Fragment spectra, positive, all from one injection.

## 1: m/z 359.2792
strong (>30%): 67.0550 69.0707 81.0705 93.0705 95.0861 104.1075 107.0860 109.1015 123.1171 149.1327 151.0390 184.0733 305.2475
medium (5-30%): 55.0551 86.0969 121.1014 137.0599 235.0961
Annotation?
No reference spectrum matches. Formula: undetermined. Mass differences fit 3 H2O to 305.2475. By mass alone: 151.0390 C8H7O3+, 149.1327 C11H17+, 123.1171 C9H15+, 121.1014 C9H13+, 109.1015 C8H13+, 107.0860 C8H11+, 104.1075 C5H14NO+, 95.0861 C7H11+, 93.0705 C7H9+, 86.0969 C5H12N+, 81.0705 C6H9+. Commonly read as 104.1075 (choline), though other structures fit. CE 27.5.

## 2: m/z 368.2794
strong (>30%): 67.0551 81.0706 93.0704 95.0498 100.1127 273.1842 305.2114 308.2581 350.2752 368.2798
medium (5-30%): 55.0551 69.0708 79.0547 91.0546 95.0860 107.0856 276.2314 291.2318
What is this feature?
Ion formula C21H38NO4+; adduct and structure open. Estimated probability 0.97. CE 27.5.
Peaks:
  55.0551: C4H7+
  67.0551: C5H7+
  69.0708: C5H9+
  79.0547: C6H7+
  81.0706: C6H9+
  91.0546: C7H7+
  93.0704: C7H9+
  95.0498: C6H7O+
  95.0860: C7H11+
  100.1127: C6H14N+
  107.0856: C8H11+
  305.2114: C19H29O3+ loss of C2H9NO
  368.2798: precursor

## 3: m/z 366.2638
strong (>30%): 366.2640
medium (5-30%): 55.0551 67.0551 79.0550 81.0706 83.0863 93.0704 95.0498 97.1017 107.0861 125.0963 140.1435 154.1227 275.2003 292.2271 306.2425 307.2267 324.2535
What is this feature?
Ion formula C21H36NO4+; adduct and structure open. Estimated probability 0.99. CE 27.5.
Peaks:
  55.0551: C4H7+
  67.0551: C5H7+
  79.0550: C6H7+
  81.0706: C6H9+
  83.0863: C6H11+
  93.0704: C7H9+
  95.0498: C6H7O+
  97.1017: C7H13+
  107.0861: C8H11+
  125.0963: C8H13O+
  140.1435: C9H18N+
  154.1227: C9H16NO+
  292.2271: C18H30NO2+ loss of C3H6O2
  324.2535: C19H34NO3+ loss of C2H2O
  366.2640: precursor

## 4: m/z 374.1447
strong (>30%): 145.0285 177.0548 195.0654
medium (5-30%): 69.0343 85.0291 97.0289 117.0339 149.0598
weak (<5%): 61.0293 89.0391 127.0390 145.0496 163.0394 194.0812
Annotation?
[M+NH4]+ of C16H20O9; a weak lead is COc1cc(C=CC(=O)O)ccc1OC1OC(CO)C(O)C(O)C1O or something close to it. Class: Organooxygen compounds. Estimated probability 0.61. CE 27.5.
Peaks:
  69.0343: C4H5O+
  85.0291: C4H5O2+
  97.0289: C5H5O2+
  117.0339: C8H5O+
  145.0285: C9H5O2+
  149.0598: C9H9O2+
  177.0548: C10H9O3+ loss of C6H15NO6
  195.0654: C10H11O4+ loss of C6H13NO5
Ranked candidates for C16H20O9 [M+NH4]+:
  COc1cc(C=CC(=O)O)ccc1OC1OC(CO)C(O)C(O)C1O (61%)
  Feruloyl Hexoside, COc1cc(C=CC(=O)OC2OC(CO)C(O)C(O)C2O)ccc1O (12%)
  not listed (27%)

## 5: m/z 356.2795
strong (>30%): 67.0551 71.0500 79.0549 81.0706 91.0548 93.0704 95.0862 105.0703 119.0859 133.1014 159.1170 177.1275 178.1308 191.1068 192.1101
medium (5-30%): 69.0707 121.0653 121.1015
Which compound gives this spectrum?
Best ion formula, uncertain: C20H38NO4+. Estimated probability 0.87. CE 27.5.
Peaks:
  67.0551: C5H7+
  69.0707: C5H9+
  71.0500: C4H7O+
  79.0549: C6H7+
  81.0706: C6H9+
  91.0548: C7H7+
  93.0704: C7H9+
  95.0862: C7H11+
  105.0703: C8H9+
  119.0859: C9H11+
  121.0653: C8H9O+
  121.1015: C9H13+
  133.1014: C10H13+
  159.1170: C12H15+ loss of C8H23NO4
  177.1275: C12H17O+ loss of C8H21NO3
  191.1068: C12H15O2+ loss of C8H23NO2

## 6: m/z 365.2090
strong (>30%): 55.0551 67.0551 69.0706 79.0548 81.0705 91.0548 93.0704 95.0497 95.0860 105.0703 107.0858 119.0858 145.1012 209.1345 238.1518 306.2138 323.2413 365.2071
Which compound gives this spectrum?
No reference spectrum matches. Formula: undetermined. By mass alone: 145.1012 C11H13+, 119.0858 C9H11+, 107.0858 C8H11+, 105.0703 C8H9+, 95.0860 C7H11+, 95.0497 C6H7O+, 93.0704 C7H9+, 91.0548 C7H7+, 81.0705 C6H9+, 79.0548 C6H7+. Commonly read as 91.0548 (benzyl or tropylium), though other structures fit. CE 27.5.

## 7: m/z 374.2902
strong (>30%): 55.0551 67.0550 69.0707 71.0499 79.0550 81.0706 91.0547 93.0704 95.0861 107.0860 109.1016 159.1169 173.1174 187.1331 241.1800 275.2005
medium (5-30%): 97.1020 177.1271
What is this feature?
C20H40NO5+; most likely C20H36O5 as [M+NH4]+. No structure assigned. Estimated probability 0.85. CE 27.5.
Peaks:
  55.0551: C4H7+
  67.0550: C5H7+
  69.0707: C5H9+
  71.0499: C4H7O+
  79.0550: C6H7+
  81.0706: C6H9+
  91.0547: C7H7+
  93.0704: C7H9+
  95.0861: C7H11+
  97.1020: C7H13+
  107.0860: C8H11+
  109.1016: C8H13+
  159.1169: C12H15+
  173.1174: C9H17O3+
  177.1271: C12H17O+ loss of C8H23NO4
  187.1331: C10H19O3+ loss of C10H21NO2
  241.1800: C14H25O3+ loss of C6H15NO2
  275.2005: C18H27O2+ loss of C2H13NO3

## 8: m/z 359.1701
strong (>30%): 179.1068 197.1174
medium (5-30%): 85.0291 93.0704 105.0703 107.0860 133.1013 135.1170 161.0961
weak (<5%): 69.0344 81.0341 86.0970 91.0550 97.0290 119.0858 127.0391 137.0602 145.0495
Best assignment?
[M+H]+ of C17H26O8; a weak lead is CC1(C)CC(OC2OC(CO)C(O)C(O)C2O)CC2(C)OC(=O)C=C12 or something close to it. Class: Organooxygen compounds. Estimated probability 0.61. CE 27.5.
Peaks:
  85.0291: C4H5O2+
  93.0704: C7H9+
  97.0290: C5H5O2+
  105.0703: C8H9+
  107.0860: C8H11+
  133.1013: C10H13+
  135.1170: C10H15+
  137.0602: C8H9O2+
  161.0961: C11H13O+ loss of C6H14O7
  179.1068: C11H15O2+ loss of C6H12O6
  197.1174: C11H17O3+ loss of C6H10O5
Ranked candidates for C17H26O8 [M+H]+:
  CC1(C)CC(OC2OC(CO)C(O)C(O)C2O)CC2(C)OC(=O)C=C12 (61%)
  not listed (39%)

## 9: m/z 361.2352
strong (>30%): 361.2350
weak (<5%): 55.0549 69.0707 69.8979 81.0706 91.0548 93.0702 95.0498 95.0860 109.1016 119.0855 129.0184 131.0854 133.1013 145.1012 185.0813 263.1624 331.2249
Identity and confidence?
Best ion formula, uncertain: C20H34NaO4+. Estimated probability 0.68. CE 27.5.
Peaks:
  55.0549: C4H7+
  69.0707: C5H9+
  81.0706: C6H9+
  91.0548: C7H7+
  93.0702: C7H9+
  95.0498: C6H7O+
  95.0860: C7H11+
  109.1016: C8H13+
  119.0855: C9H11+
  129.0184: C5H5O4+
  131.0854: C10H11+
  133.1013: C10H13+
  145.1012: C11H13+
  185.0813: C9H13O4+ loss of C11H21Na
  263.1624: C14H24NaO3+ loss of C6H10O
  331.2249: C19H32NaO3+ loss of CH2O
  361.2350: precursor
Ranked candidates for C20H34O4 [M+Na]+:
  aphidicolin, CC1(CO)C(O)CCC2(C)C1CCC1CC3CC12CCC3(O)CO (10%)
  11-Deoxy-PGE1, CCCCCC(O)C=CC1CCC(=O)C1CCCCCCC(=O)O (3%)
  not listed (87%)

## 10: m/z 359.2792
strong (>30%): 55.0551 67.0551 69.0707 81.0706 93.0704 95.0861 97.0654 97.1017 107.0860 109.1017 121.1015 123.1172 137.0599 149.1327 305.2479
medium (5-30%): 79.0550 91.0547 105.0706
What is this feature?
C20H39O5+; most likely C20H38O5 as [M+H]+. No structure assigned. Estimated probability 0.72. CE 27.5.
Peaks:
  55.0551: C4H7+
  67.0551: C5H7+
  69.0707: C5H9+
  79.0550: C6H7+
  81.0706: C6H9+
  91.0547: C7H7+
  93.0704: C7H9+
  95.0861: C7H11+
  97.0654: C6H9O+
  97.1017: C7H13+
  105.0706: C8H9+
  107.0860: C8H11+
  109.1017: C8H13+
  121.1015: C9H13+
  123.1172: C9H15+
  137.0599: C8H9O2+
  149.1327: C11H17+
  305.2479: C20H33O2+ loss of 3 H2O

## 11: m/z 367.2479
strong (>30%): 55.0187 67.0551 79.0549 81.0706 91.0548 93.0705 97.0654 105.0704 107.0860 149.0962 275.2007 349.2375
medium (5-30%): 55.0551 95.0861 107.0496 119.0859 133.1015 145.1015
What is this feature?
Tentatively the lipid MG 18:4;O (C21H34O5, [M+H]+). Estimated probability 0.68. CE 27.5.
Peaks:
  55.0187: C3H3O+
  55.0551: C4H7+
  67.0551: C5H7+
  79.0549: C6H7+
  81.0706: C6H9+
  91.0548: C7H7+
  93.0705: C7H9+
  95.0861: C7H11+
  97.0654: C6H9O+
  105.0704: C8H9+
  107.0496: C7H7O+
  107.0860: C8H11+
  119.0859: C9H11+
  133.1015: C10H13+
  145.1015: C11H13+
  149.0962: C10H13O+
  275.2007: C18H27O2+ loss of C3H8O3
  349.2375: C21H33O4+ loss of H2O

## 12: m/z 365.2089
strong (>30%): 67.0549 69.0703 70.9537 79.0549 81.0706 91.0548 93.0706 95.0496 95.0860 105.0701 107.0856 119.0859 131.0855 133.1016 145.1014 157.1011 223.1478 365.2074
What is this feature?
Best ion formula, uncertain: C22H30NaO3+. Estimated probability 0.68. CE 27.5.
Peaks:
  67.0549: C5H7+
  69.0703: C5H9+
  79.0549: C6H7+
  81.0706: C6H9+
  91.0548: C7H7+
  93.0706: C7H9+
  95.0496: C6H7O+
  95.0860: C7H11+
  105.0701: C8H9+
  107.0856: C8H11+
  119.0859: C9H11+
  131.0855: C10H11+
  133.1016: C10H13+
  145.1014: C11H13+
  157.1011: C12H13+
  223.1478: C17H19+ loss of C5H11NaO3
  365.2074: precursor
Ranked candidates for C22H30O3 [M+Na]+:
  megestrol, CC(=O)C1(O)CCC2C3C=C(C)C4=CC(=O)CCC4(C)C3CCC21C (10%)
  Endrisone, CC(=O)C1CCC2C3CC(C)C4=CC(=O)C=CC4(C)C3C(O)CC12C (4%)
  not listed (86%)

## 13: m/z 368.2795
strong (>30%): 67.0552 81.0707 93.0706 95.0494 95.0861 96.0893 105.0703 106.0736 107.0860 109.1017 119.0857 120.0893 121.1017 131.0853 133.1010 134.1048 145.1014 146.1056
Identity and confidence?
C21H38NO4+; most likely C21H34O4 as [M+NH4]+. No structure assigned. Estimated probability 0.83. CE 27.5.
Peaks:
  67.0552: C5H7+
  81.0707: C6H9+
  93.0706: C7H9+
  95.0494: C6H7O+
  95.0861: C7H11+
  105.0703: C8H9+
  107.0860: C8H11+
  109.1017: C8H13+
  119.0857: C9H11+
  121.1017: C9H13+
  131.0853: C10H11+
  133.1010: C10H13+
  145.1014: C11H13+

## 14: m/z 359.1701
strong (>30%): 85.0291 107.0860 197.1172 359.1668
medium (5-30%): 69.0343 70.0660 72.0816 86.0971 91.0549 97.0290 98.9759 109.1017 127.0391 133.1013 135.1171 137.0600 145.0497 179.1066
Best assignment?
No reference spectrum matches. Formula: undetermined. Mass differences fit C6H10O5 to 197.1172, C6H12O6 to 179.1066. By mass alone: 135.1171 C10H15+, 133.1013 C10H13+, 127.0391 C6H7O3+, 109.1017 C8H13+, 107.0860 C8H11+, 97.0290 C5H5O2+, 91.0549 C7H7+, 86.0971 C5H12N+, 85.0291 C4H5O2+. CE 27.5.

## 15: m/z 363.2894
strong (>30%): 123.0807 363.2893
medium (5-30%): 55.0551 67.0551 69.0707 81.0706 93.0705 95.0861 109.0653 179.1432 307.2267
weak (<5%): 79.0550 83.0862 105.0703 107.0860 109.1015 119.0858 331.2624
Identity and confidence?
[M+H]+ of C23H38O3; a weak lead is methyl 11-(3,4-dimethyl-5-pentylfuran-2-yl)undec-10-enoate, CCCCCc1oc(C=CCCCCCCCCC(=O)OC)c(C)c1C or something close to it. Class: Fatty Acyls. Estimated probability 0.55. CE 27.5.
Peaks:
  55.0551: C4H7+
  67.0551: C5H7+
  69.0707: C5H9+
  79.0550: C6H7+
  81.0706: C6H9+
  83.0862: C6H11+
  93.0705: C7H9+
  95.0861: C7H11+
  105.0703: C8H9+
  107.0860: C8H11+
  109.0653: C7H9O+
  109.1015: C8H13+
  119.0858: C9H11+
  123.0807: C8H11O+
  179.1432: C12H19O+ loss of C11H20O2
  363.2893: precursor
Ranked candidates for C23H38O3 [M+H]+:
  methyl 11-(3,4-dimethyl-5-pentylfuran-2-yl)undec-10-enoate, CCCCCc1oc(C=CCCCCCCCCC(=O)OC)c(C)c1C (55%)
  not listed (45%)

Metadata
Study organism: Boehmeria nivea
MS platform: Q Exactive
Study: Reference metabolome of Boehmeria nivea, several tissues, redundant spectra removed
